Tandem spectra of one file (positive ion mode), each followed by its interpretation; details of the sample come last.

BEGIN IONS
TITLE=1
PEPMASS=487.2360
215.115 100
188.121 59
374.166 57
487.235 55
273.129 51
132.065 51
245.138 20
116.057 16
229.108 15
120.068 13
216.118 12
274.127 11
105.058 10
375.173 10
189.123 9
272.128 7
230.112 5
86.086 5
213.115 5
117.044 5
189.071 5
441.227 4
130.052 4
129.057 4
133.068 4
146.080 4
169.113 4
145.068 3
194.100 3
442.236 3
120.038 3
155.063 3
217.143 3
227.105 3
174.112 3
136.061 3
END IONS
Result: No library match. Formula candidates: C25H35N4O4S+ 0.12. Low-mass fragments fit 132.065 C5H10NO3+. Retention 3.0 min.

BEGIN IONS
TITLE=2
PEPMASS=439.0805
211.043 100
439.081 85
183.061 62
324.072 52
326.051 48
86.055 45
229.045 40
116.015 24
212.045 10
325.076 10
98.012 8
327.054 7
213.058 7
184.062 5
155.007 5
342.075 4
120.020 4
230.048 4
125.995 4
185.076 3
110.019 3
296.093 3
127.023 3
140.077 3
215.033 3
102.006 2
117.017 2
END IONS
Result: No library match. Formula candidates: C18H19N2O9S+ 0.17. Retention 2.6 min.

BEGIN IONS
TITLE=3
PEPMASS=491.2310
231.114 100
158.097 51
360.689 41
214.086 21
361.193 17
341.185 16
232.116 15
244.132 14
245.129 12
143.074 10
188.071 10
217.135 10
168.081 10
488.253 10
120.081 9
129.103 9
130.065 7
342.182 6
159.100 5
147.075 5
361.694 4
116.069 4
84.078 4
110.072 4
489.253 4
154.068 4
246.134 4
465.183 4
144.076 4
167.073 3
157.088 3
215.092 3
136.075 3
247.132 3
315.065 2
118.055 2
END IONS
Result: Ion C24H35N4O5S+, likely [M+H]+ of C24H34N4O5S; structure open. Class: Polypeptides. This scan alone may not settle the call. (p = 0.85). Retention 1.7 min.
Candidates for C24H34N4O5S [M+H]+, with the chance of each: CSCCC(NC(=O)C1CCCN1)C(=O)NC(Cc1ccccc1)C(=O)N1CCCC1C(=O)O (in silico) 0.12; none of these 0.88
Fragment ions: 120.081: C8H10N+; 130.065: C9H8N+; 143.074: C10H9N+•; 147.075: C5H11N2O3+; 158.097: C11H12N+; 168.081: C12H10N+; 188.071: C11H10NO2+; 217.135: C10H21N2OS+; 231.114: C13H15N2O2+; 244.132: C15H18NO2+; 245.129: C14H17N2O2+

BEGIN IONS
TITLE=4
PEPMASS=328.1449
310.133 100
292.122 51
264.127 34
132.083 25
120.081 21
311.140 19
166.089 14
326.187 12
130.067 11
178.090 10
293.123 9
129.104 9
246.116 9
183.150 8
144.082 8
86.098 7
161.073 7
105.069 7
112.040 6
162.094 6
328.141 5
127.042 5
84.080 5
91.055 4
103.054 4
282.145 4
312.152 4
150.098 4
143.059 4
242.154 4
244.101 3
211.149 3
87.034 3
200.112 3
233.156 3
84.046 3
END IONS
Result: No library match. No formula scored well. Precursor loses H2O to 310.133, 2 H2O to 292.122, CH2O2 + H2O to 264.127. Low-mass fragments fit 120.081 C8H10N+, 105.069 C8H9+. Commonly read as 120.081 (phenylalanine immonium), though other structures fit. Retention 0.5 min.

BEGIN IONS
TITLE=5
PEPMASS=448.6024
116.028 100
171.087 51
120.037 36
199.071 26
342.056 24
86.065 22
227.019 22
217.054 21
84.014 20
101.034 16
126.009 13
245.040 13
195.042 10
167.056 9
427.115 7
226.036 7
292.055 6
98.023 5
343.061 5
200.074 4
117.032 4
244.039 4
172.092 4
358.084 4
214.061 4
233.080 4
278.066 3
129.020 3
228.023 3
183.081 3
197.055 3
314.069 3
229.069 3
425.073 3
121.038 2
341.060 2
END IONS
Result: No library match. No formula scored well. Low-mass fragments fit 101.034 C3H5N2O2+, 98.023 C4H4NO2+. Retention 2.7 min.

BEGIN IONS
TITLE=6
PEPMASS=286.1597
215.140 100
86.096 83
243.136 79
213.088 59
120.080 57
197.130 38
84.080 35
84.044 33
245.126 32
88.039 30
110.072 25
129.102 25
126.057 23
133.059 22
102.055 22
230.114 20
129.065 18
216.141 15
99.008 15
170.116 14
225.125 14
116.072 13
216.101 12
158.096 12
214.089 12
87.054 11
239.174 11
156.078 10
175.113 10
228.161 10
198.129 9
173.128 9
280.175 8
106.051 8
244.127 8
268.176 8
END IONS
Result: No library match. No formula scored well. Low-mass fragments fit 120.080 C8H10N+, 102.055 C4H8NO2+, 88.039 C3H6NO2+, 86.096 C5H12N+, 84.080 C5H10N+, 84.044 C4H6NO+. Commonly read as 120.080 (phenylalanine immonium), 86.096 (leucine or isoleucine immonium), 84.080 (lysine or pipecolate immonium), though other structures fit. Retention 2.2 min.

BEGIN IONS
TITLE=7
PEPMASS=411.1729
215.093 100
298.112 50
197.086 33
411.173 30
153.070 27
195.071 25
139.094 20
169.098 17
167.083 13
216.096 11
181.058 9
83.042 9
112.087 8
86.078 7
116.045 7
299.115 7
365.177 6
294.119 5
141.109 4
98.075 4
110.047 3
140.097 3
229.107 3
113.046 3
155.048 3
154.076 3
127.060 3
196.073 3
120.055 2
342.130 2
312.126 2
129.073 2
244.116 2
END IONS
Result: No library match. Formula candidates: C20H25F2N2O5+ 0.90. Top candidate: [M+H]+ of C20H24F2N2O5. Assuming C20H25F2N2O5+: fragments: 197.086 C10H11F2N2+, 195.071 C10H9F2N2+, 181.058 C9H7F2N2+, 167.083 C5H12FN2O3+, 139.094 C6H13F2O+. Retention 2.4 min.

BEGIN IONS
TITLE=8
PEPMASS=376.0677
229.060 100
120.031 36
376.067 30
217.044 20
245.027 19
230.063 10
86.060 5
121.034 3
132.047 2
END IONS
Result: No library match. Formula candidates: C15H14ClF3N3O3+ 0.13. Retention 2.6 min.

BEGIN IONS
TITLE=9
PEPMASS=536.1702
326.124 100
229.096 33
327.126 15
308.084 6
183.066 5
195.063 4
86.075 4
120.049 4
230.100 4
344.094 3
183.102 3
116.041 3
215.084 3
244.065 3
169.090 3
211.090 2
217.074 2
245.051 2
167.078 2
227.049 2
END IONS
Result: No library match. Formula candidates: C24H30N3O9S+ 0.11. Retention 2.8 min.

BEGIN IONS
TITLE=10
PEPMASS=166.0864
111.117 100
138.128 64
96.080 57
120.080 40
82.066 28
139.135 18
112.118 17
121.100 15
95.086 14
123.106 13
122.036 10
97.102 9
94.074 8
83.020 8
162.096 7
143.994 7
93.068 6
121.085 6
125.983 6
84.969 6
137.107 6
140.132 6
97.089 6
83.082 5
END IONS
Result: Ion C9H12NO2+, likely [M+H]+ of C9H11NO2; structure open. Much of the strong signal is not assigned to this ion. Retention 3.3 min.

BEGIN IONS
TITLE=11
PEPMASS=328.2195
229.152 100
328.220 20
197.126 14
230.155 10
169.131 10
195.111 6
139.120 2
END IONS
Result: Best ion formula, uncertain: C11H30N5O6+. May be an in-source fragment. (p = 0.61). Retention 2.3 min.
Fragment ions: 197.126: C8H15N5O+•; 328.220: C11H30N5O6+ (precursor)

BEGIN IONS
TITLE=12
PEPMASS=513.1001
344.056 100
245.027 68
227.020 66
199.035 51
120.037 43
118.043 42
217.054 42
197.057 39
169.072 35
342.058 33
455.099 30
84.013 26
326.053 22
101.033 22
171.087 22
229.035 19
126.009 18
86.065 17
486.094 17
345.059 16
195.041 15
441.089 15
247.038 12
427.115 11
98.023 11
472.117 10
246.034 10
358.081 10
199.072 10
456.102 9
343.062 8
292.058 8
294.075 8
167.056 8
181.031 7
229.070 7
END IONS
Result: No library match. No formula scored well. Low-mass fragments fit 101.033 C3H5N2O2+, 98.023 C4H4NO2+. Retention 2.7 min.

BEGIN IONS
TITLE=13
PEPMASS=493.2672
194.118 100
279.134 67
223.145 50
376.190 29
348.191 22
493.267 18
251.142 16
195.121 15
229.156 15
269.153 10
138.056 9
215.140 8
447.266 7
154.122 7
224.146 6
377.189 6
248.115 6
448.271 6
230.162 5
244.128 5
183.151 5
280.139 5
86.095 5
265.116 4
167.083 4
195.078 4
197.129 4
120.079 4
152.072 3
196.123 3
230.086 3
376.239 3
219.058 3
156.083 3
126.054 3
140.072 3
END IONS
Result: Ion C24H37N4O7+, likely [M+H]+ of C24H36N4O7; structure open. (p = 0.85). Retention 3.1 min.
Fragment ions: 86.095: C5H12N+; 138.056: C7H8NO2+; 154.122: C9H16NO+; 194.118: C11H16NO2+; 215.140: C10H19N2O3+; 223.145: C12H19N2O2+; 229.156: C14H19N3+•; 244.128: C10H18N3O4+; 251.142: C18H19O+; 265.116: C13H17N2O4+; 269.153: C18H21O2+; 279.134: C14H19N2O4+; 348.191: C18H26N3O4+; 493.267: C24H37N4O7+ (precursor)

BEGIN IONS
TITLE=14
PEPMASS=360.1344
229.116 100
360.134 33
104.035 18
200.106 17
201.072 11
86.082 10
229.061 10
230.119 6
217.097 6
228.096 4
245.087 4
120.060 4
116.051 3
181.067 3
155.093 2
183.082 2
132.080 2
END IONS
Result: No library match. Formula candidates: C18H19FN3O4+ 0.59. Top candidate: [M+H]+ of C18H18FN3O4. Assuming C18H19FN3O4+: assigned ions: 228.096 C9H14N3O4+, 201.072 C13H10FO+, 200.106 C13H14NO+. Retention 2.4 min.

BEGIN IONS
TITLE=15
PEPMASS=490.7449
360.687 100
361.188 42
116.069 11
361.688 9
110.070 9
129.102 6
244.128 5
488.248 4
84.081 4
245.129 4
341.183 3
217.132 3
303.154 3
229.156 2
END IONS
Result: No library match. No formula scored well. Low-mass fragments fit 129.102 C6H13N2O+, 116.069 C5H10NO2+. Retention 1.5 min.

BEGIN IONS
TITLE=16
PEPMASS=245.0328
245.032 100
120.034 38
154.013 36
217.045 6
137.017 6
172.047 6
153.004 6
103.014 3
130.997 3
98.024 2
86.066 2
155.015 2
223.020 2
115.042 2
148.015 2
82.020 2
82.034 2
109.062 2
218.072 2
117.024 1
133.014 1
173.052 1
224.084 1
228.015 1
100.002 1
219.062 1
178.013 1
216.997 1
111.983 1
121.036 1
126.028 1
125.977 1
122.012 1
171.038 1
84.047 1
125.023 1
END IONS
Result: Reads as calcium adduct ion (CaC9H12NO3Na+). (p = 0.64). Retention 2.6 min.

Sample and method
Source given for the study: Homo sapiens
Acquired on: maXis
Preparation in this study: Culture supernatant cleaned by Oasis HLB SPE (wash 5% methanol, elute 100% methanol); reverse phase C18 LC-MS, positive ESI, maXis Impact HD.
Sample metadata: setting: anaerobic; strain: Bifidobacterium longum subsp. longum 35B; extract: SPE, 100% methanol elution; medium: tryptic soy broth; method: C18 reverse phase, positive ESI, maXis Impact HD; material: culture supernatant
Title: HMP cultures full set
